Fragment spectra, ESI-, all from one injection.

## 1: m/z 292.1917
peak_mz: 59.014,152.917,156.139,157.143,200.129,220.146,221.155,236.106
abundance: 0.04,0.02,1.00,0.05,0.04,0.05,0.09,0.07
label: C2H3O2-,-,C9H18NO- (*NC(=O)CCCCCCCC),-,C10H18NO3- (loss of C7H8),-,C14H21O2- (loss of C3H5NO),-
Annotation: [M-H]- of C17H27NO3, probably Nonivamide, CCCCCCCCC(=O)NCc1ccc(O)c(OC)c1. Likely class: Phenols. Energy setting: 27.5.
Candidates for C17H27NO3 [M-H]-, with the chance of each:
74% Nonivamide, CCCCCCCCC(=O)NCc1ccc(O)c(OC)c1
16% Nordihydrocapsaicin, COc1cc(CNC(=O)CCCCCC(C)C)ccc1O
10% none of these

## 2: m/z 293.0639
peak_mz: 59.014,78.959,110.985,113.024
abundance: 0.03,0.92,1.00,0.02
label: -,O3P-,CH4O4P- (loss of C6H14O6),-
Annotation: Ion formula probably C7H18O10P-. Energy setting: 27.5.

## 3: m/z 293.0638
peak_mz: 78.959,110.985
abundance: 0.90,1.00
label: O3P-,CH4O4P- (loss of C6H14O6)
Annotation: Ion formula probably C7H18O10P-. Energy setting: 27.5.

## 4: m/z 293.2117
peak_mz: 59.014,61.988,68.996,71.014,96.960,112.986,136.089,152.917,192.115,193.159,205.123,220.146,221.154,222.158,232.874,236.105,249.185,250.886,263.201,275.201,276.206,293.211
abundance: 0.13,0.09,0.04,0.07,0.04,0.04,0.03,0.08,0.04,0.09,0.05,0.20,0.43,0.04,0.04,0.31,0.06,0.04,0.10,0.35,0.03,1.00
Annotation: Mass differences fit H2O to 275.201, CH2O to 263.201. Small ions: 71.014 C3H3O2-, 59.014 C2H3O2-. Energy setting: 27.5.

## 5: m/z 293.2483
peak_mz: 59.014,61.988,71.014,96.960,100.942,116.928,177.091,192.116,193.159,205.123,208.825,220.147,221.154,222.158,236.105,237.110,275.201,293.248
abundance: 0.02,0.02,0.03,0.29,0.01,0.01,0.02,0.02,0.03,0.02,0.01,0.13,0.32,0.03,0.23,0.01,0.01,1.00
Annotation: Ion formula probably C19H33O2-. Energy setting: 27.5.

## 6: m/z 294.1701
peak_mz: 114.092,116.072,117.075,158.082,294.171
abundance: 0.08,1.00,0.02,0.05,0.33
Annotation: Small ions: 116.072 C5H10NO2-, 114.092 C6H12NO-. Energy setting: 27.5.

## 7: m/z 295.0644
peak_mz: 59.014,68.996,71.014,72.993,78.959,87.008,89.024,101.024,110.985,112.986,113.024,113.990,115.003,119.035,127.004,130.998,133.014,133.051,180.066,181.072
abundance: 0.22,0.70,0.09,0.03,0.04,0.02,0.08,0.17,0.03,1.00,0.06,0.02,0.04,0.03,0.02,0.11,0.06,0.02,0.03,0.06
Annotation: Small ions: 113.024 C5H5O3-, 101.024 C4H5O3-, 89.024 C3H5O3-, 71.014 C3H3O2-, 59.014 C2H3O2-. Energy setting: 27.5.

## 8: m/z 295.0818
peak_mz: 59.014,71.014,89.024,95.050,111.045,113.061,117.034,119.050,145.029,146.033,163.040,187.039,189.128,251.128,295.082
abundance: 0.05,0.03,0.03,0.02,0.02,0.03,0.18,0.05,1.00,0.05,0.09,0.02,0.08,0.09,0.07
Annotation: Small ions: 117.034 C8H5O-, 59.014 C2H3O2-. Energy setting: 27.5.

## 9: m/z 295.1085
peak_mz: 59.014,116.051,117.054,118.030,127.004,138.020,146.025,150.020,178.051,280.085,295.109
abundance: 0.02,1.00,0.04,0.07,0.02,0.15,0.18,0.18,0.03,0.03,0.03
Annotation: Formula candidates: C17H15N2O3-, score 0.71. The first would be C17H16N2O3 as [M-H]-. Under C17H15N2O3-: peaks explained: 150.020 C7H4NO3-, 138.020 C6H4NO3-, 118.030 C7H4NO-, 116.051 C8H6N-. Energy setting: 27.5.

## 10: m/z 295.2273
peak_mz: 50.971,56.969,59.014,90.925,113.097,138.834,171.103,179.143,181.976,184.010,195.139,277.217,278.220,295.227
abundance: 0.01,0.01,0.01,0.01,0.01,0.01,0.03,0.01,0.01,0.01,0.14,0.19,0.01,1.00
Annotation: The ion is C18H31O3-. Energy setting: 27.5.

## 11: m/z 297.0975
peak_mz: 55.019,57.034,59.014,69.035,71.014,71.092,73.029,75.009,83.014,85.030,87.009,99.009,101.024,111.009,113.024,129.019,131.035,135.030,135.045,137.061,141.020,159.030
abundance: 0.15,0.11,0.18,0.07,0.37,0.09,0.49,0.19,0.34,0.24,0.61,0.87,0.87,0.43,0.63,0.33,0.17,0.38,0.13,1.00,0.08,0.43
label: C3H3O-,C3H5O-,C2H3O2-,C4H5O-,C3H3O2-,-,C3H5O2-,C2H3O3-,C4H3O2-,C4H5O2-,C3H3O3-,C4H3O3- (loss of C10H14O4),C4H5O3- (loss of C10H12O4),C5H3O3- (loss of C9H14O4),C5H5O3- (loss of C9H12O4),C5H5O4- (loss of C9H12O3),C5H7O4- (loss of C9H10O3),C4H7O5- (loss of C10H10O2),C8H7O2- (loss of C6H10O5),C8H9O2- (loss of C6H8O5),C6H5O4- (loss of C8H12O3),C6H7O5- (loss of C8H10O2)
Annotation: Ion formula probably C14H17O7-. Energy setting: 27.5.

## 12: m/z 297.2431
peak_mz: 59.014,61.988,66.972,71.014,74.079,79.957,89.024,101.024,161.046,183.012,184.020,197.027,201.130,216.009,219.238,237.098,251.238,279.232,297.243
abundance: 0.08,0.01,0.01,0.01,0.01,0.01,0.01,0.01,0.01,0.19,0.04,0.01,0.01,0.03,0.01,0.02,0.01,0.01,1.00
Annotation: The ion is C18H33O3-. Energy setting: 27.5.

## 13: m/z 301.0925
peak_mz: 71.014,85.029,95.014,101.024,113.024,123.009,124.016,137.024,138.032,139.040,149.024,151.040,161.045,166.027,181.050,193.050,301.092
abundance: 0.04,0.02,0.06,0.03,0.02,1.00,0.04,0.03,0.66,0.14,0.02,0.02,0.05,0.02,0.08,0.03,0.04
label: C3H3O2-,-,C5H3O2-,-,-,-,-,-,C7H6O3-•,C7H7O3- (loss of C6H10O5),-,-,C6H9O5- (loss of C7H8O3),-,C9H9O4- (loss of C4H8O4),-,C13H17O8- (precursor)
Annotation: Tentatively Tachioside, COc1cc(OC2OC(CO)C(O)C(O)C2O)ccc1O or a related isomer (C13H18O8, [M-H]-). Likely class: Organooxygen compounds. Energy setting: 27.5.
Candidates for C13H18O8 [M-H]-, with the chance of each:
18% Tachioside, COc1cc(OC2OC(CO)C(O)C(O)C2O)ccc1O
5% Methoxybenzenediol + O-Hex, COc1cc(O)ccc1OC1OC(CO)C(O)C(O)C1O
77% none of these

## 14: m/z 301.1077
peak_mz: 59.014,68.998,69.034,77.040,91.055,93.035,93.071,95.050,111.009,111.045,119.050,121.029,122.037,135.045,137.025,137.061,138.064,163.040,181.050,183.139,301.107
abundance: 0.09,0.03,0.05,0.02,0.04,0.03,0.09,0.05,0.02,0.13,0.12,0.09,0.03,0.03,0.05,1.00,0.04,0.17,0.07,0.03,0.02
label: C2H3O2-,-,C4H5O-,-,C7H7-,-,C7H9-,C6H7O-,-,C6H7O2- (loss of C11H10O3),C8H7O- (loss of C9H10O4),C7H5O2- (loss of C10H12O3),-,-,C7H5O3- (loss of C10H12O2),C8H9O2- (loss of C9H8O3),-,C9H7O3- (loss of C8H10O2),C9H9O4- (loss of C8H8O),-,C17H17O5- (precursor)
Annotation: Likely formula C17H18O5 ([M-H]-, ion C17H17O5-). Energy setting: 27.5.
Candidates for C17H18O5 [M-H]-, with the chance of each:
13% CC=C(C=O)C(=CC=O)CC(=O)OCCc1ccc(O)cc1
6% CC=C1C(=O)OC=CC1CC(=O)OCCc1ccc(O)cc1 (in silico)
81% none of these

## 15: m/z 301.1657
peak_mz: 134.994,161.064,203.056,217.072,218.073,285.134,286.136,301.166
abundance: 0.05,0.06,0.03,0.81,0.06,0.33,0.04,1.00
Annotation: Formula candidates: C15H25O6-, score 0.89. The first would be C15H26O6 as [M-H]-. Under C15H25O6-: peaks explained: 285.134 C14H21O6-, 217.072 C9H13O6-, 134.994 C3H3O6-. Energy setting: 27.5.

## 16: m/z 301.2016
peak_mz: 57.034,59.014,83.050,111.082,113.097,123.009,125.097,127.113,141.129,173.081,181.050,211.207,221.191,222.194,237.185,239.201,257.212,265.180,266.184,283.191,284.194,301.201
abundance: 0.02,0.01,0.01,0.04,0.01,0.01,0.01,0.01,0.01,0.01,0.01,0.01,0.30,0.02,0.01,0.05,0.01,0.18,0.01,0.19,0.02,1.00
label: C3H5O-,-,-,C7H11O- (loss of C9H18O4),C7H13O- (loss of C9H16O4),-,-,-,-,-,-,-,C15H25O- (loss of CH4O4),-,-,C15H27O2- (loss of CH2O3),C15H29O3- (loss of CO2),-,-,-,-,C16H29O5- (precursor)
Annotation: Tentatively xi-8-Hydroxyhexadecanedioic acid, O=C(O)CCCCCCCC(O)CCCCCCC(=O)O or a related isomer (C16H30O5, [M-H]-). Likely class: Fatty Acyls. Energy setting: 27.5.
Candidates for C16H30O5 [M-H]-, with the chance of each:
34% xi-8-Hydroxyhexadecanedioic acid, O=C(O)CCCCCCCC(O)CCCCCCC(=O)O
8% xi-7-Hydroxyhexadecanedioic acid, O=C(O)CCCCCCCCC(O)CCCCCC(=O)O
5% 5-hydroxyhexadecanedioic acid, O=C(O)CCCCCCCCCCC(O)CCCC(=O)O
53% none of these

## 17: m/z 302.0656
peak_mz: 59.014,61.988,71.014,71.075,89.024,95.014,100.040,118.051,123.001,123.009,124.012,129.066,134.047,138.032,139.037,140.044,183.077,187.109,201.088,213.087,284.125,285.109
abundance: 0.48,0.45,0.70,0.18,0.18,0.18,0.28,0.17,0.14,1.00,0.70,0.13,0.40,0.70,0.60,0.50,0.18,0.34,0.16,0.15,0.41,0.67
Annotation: Small ions: 118.051 C4H8NO3-, 100.040 C4H6NO2-, 95.014 C5H3O2-, 89.024 C3H5O3-, 71.014 C3H3O2-, 59.014 C2H3O2-. Energy setting: 27.5.

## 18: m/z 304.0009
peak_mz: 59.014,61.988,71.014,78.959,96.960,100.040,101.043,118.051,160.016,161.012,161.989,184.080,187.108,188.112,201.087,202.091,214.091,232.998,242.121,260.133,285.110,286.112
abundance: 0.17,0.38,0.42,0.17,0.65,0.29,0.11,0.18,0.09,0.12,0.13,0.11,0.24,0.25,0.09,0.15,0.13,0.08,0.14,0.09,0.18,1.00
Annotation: Small ions: 100.040 C4H6NO2-, 71.014 C3H3O2-, 59.014 C2H3O2-. Energy setting: 27.5.

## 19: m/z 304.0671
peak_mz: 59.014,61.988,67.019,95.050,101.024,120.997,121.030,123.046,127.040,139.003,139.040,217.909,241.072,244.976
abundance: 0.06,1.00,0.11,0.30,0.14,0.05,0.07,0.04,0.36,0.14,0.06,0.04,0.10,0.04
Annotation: Formula candidates: C11H14NO9-, score 0.89. Under C11H14NO9-: main product ions: 139.040 C7H7O3-, 127.040 C6H7O3-, 123.046 C7H7O2-, 121.030 C7H5O2-, 101.024 C4H5O3-, 95.050 C6H7O-, 67.019 C4H3O-, 59.014 C2H3O2-. Energy setting: 27.5.

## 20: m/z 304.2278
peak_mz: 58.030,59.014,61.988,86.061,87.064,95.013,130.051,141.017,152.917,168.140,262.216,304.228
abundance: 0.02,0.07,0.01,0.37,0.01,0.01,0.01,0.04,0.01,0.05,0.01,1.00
label: C2H4NO-,C2H3O2-,-,C4H8NO-,-,-,-,-,-,C10H18NO- (loss of C9H12O),-,C19H30NO2- (precursor)
Annotation: Likely formula C19H31NO2 ([M-H]-, ion C19H30NO2-). Likely class: Benzene and substituted derivatives. Energy setting: 27.5.
Candidates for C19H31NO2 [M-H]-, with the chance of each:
13% 3-(3,5-ditert-butyl-4-hydroxyphenyl)-N-ethylpropanamide, CCNC(=O)CCc1cc(C(C)(C)C)c(O)c(C(C)(C)C)c1
5% CN(C)C(=O)CCc1cc(C(C)(C)C)c(O)c(C(C)(C)C)c1
82% none of these

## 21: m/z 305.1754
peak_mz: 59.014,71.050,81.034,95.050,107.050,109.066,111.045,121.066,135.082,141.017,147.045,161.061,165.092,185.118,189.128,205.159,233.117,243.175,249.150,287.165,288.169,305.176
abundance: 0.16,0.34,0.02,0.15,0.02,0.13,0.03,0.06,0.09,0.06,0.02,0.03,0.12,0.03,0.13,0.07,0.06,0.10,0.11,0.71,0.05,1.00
label: C2H3O2-,C4H7O-,-,C6H7O-,-,C7H9O- (loss of C11H16O3),C6H7O2- (loss of C12H18O2),C8H9O- (loss of C10H16O3),C9H11O- (loss of C9H14O3),-,-,-,C10H13O2- (loss of C8H12O2),C10H17O3- (loss of C8H8O),C13H17O- (loss of C5H8O3),-,-,-,C15H21O3- (loss of C3H4O),-,-,C18H25O4- (precursor)
Annotation: The ion is C18H25O4-. Energy setting: 27.5.

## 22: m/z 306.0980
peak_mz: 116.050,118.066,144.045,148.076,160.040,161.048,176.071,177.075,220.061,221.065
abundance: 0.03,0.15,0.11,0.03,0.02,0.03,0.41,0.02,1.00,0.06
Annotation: Mass differences fit C6H10O5 to 144.045. Small ions: 118.066 C8H8N-. Energy setting: 27.5.

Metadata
Species named by the depositors: Osmanthus fragrans
Mass spectrometer: Q Exactive
Study: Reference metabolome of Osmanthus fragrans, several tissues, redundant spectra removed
